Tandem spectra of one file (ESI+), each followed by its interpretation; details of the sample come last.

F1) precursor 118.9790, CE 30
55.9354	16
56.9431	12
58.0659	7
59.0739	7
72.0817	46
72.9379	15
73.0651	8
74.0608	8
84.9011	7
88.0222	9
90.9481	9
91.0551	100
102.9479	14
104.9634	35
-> Reads as inorganic or metal-containing ion. A better scan would help confirm this. tR 9.0 min.

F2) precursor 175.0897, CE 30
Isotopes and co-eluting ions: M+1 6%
72.9379	2
84.9604	2
86.0069	2
88.0221	100	C3H6NS+ (C4H9NO lost)
98.9599	4
113.9639	3
114.9571	15
115.9644	8
116.9728	7
117.9799	13
130.0325	89	C5H8NOS+ (C2H7N lost)
131.0356	3
132.9672	5
143.9597	3
160.0142	2
161.0091	5
161.9694	4
175.0896	13	C7H15N2OS+ (precursor)
-> Likely formula C7H14N2OS ([M+H]+, ion C7H15N2OS+). tR 9.0 min.
Candidates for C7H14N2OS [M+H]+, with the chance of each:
  N,N-dimethylmorpholine-4-carbothioamide, CN(C)C(=S)N1CCOCC1, p=0.37
  something else, p=0.63

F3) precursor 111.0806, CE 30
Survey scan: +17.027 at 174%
55.0548	26	C4H7+ (C3H4O lost)
69.0707	34	C5H9+ (C2H2O lost)
73.0047	16
80.0143	19
83.0862	26	C6H11+ (CO lost)
93.0707	27	C7H9+ (H2O lost)
94.9677	19
111.0812	100	C7H11O+ (precursor)
-> The ion is C7H11O+. tR 9.0 min.
Candidates, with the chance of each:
  5-propyloxolan-2-one, CCCC1CCC(=O)O1 as [M+H-H2O]+, p=0.30
  2-Ethyl-5-methylfuran, CCc1ccc(C)o1 as [M+H]+, p=0.03
  something else, p=0.67

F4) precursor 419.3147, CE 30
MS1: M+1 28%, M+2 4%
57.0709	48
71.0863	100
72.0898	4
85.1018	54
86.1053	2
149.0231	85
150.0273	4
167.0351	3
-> By mass alone: 85.1018 C6H13+, 71.0863 C5H11+. No confident formula. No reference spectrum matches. tR 9.0 min.

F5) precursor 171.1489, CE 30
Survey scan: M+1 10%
72.0452	17	C3H6NO+ (C6H13N lost)
83.0861	4	C6H11+ (C3H8N2O lost)
89.0716	43	C3H9N2O+ (C6H10 lost)
92.0505	1
111.0810	1
125.0966	1
126.9563	1
157.0175	2
158.0173	1
171.1493	100	C9H19N2O+ (precursor)
-> Tentatively 3-Cyclohexyl-1,1-dimethylurea, CN(C)C(=O)NC1CCCCC1 (C9H18N2O, [M+H]+). tR 9.0 min.
Candidates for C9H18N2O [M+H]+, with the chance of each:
  3-Cyclohexyl-1,1-dimethylurea, CN(C)C(=O)NC1CCCCC1, p=0.66
  something else, p=0.34

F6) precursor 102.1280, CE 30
57.0709	1	C4H9+ (C2H7N lost)
58.0660	6	C3H8N+ (C3H8 lost)
60.0451	1
71.0499	1
72.0818	2	C4H10N+ (C2H6 lost)
74.0971	14	C4H12N+ (C2H4 lost)
85.0288	1
87.0689	1
102.1286	100	C6H16N+ (precursor)
-> [M+H]+ of C6H15N, probably Triethylamine, CCN(CC)CC. tR 9.0 min.
Candidates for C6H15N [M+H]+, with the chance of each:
  Triethylamine, CCN(CC)CC, p=0.76
  something else, p=0.24

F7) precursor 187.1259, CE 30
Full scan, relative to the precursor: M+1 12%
81.0707	4	C6H9+
83.0862	16	C6H11+
88.0223	100	C3H6NS+ (C6H13N lost)
89.9406	6
109.1016	11	C8H13+ (CH6N2S lost)
116.9525	8
117.9594	5
118.9670	4
119.9753	9
122.9290	5
123.1166	4	C9H15+ (H4N2S lost)
127.0758	5
134.9628	4
141.0914	4
142.0693	6	C7H12NS+ (C2H7N lost)
163.9658	5
172.9926	7
187.1274	86	C9H19N2S+ (precursor)
-> Tentatively 3-cyclohexyl-1,1-dimethylthiourea, CN(C)C(=S)NC1CCCCC1 (C9H18N2S, [M+H]+). tR 9.0 min.
Candidates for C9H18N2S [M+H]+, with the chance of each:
  3-cyclohexyl-1,1-dimethylthiourea, CN(C)C(=S)NC1CCCCC1, p=0.59
  something else, p=0.41

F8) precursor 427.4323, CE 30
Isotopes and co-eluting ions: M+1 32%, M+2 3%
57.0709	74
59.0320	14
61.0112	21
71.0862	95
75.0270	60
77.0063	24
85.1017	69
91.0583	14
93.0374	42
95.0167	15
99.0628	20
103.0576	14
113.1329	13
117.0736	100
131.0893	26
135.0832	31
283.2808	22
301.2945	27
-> By mass alone: 113.1329 C8H17+, 85.1017 C6H13+, 71.0862 C5H11+. No confident formula. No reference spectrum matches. tR 9.1 min.

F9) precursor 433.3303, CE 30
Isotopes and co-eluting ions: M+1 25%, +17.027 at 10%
57.0709	67	C4H9+
71.0863	100	C5H11+
85.1018	83	C6H13+
89.0605	18
97.0654	6	C6H9O+
99.0079	5	C4H3O3+
133.0851	12
144.0360	6
149.0231	90	C8H5O3+
-> Likely formula C27H44O4 ([M+H]+, ion C27H45O4+). Class: Benzene and substituted derivatives. tR 9.1 min.
Candidates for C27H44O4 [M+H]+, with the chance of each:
  CC(C)CCCCCCCOC(=O)c1ccccc1C(=O)OCCCCCCC(C)C, p=0.14
  2-O-decyl 1-O-nonyl benzene-1,2-dicarboxylate, CCCCCCCCCCOC(=O)c1ccccc1C(=O)OCCCCCCCCC, p=0.09
  something else, p=0.77

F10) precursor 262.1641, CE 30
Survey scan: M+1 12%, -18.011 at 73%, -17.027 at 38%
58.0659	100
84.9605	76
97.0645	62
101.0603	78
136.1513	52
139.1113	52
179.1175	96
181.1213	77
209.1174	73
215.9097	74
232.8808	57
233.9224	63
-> Tentative composition C12H24NO5+. A better scan would help confirm this. tR 9.1 min.

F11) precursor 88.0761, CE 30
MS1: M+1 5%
56.0502	1	C3H6N+ (CH4O lost)
69.0706	2
70.0657	25	C4H8N+ (H2O lost)
72.0452	1
72.9988	3
88.0762	100	C4H10NO+ (precursor)
-> The ion is C4H10NO+. tR 9.1 min.
Candidates, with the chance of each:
  Diethanolamine, OCCNCCO as [M+H-H2O]+, p=0.28
  1,2-dimethylaziridin-2-ol, CN1CC1(C)O as [M+H]+, p=0.05
  2-(1-Aziridinyl)ethanol, OCCN1CC1 as [M+H]+, p=0.04
  something else, p=0.63

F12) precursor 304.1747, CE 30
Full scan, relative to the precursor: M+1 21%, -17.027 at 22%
71.9108	56
101.0593	41	C5H9O2+
111.1177	83	C8H15+
113.0602	40	C6H9O2+
123.0804	67	C8H11O+
129.9609	29
169.0870	100	C9H13O3+
189.1318	37
223.1330	37	C13H19O3+ (CH7NO3 lost)
227.1280	33	C12H19O4+ (C2H7NO2 lost)
294.1673	34
-> Tentative composition C14H26NO6+. tR 9.1 min.
Candidates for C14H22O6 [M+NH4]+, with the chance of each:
  C=C(C)C(=O)OCCOCCOCCOC(=O)C(=C)C, p=0.20
  something else, p=0.80

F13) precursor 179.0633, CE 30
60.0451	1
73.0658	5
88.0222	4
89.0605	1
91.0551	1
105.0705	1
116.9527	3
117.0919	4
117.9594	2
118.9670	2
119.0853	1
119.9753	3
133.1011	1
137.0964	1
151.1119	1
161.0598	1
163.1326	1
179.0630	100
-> Tentative composition C9H11N2S+. The call may need more than this one scan. tR 9.1 min.

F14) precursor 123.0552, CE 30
67.0552	2	C5H7+ (CN2O lost)
79.0550	2
80.0502	8	C5H6N+ (HNCO lost)
81.0707	4
90.9037	3
95.0493	3
96.0450	4	C5H6NO+ (HCN lost)
106.0291	2	C6H4NO+ (NH3 lost)
123.0557	100	C6H7N2O+ (precursor)
-> [M+H]+ of C6H6N2O; probably Nicotinamide, NC(=O)c1cccnc1 or a near isomer. Class: Pyridines and derivatives. tR 9.1 min.
Candidates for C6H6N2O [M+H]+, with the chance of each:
  Nicotinamide, NC(=O)c1cccnc1, p=0.44
  Isonicotinamide, NC(=O)c1ccncc1, p=0.05
  something else, p=0.51

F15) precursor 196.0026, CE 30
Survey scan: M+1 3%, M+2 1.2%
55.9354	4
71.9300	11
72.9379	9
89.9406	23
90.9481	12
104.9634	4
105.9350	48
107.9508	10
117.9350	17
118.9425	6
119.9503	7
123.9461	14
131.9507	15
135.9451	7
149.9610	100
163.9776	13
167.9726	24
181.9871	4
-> Reads as inorganic or metal-containing ion. tR 9.1 min.

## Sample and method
Source: Homo sapiens
Acquired on: Agilent 6545 QTOF
Extract: 80% methanol
Material: breast cancer cells
Strain: MDA-MB-231
Genotype: KDM2B knockdown (shKDM2B)
Sample: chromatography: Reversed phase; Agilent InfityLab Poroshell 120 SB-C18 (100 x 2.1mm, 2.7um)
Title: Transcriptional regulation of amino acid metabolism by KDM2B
